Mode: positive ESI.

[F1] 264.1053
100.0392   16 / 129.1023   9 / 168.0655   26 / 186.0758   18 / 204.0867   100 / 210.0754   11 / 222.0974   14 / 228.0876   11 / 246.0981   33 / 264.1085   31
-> Fragments with one fitting formula: 129.1023 C6H13N2O+, 100.0392 C4H6NO2+. Observed at 0.7 min.

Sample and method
MS platform: Q Exactive
Preparation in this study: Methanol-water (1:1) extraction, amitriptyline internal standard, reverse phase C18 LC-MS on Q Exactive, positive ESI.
Medium: diluted BHI
Extract: methanol-water (1:1)
Time: 12 h
Treatment: none (BHI only)
Run type: medium control
Setting: anaerobic
Method: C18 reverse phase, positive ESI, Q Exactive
Dataset: Bacteroides thetaiotaomicron
Tags: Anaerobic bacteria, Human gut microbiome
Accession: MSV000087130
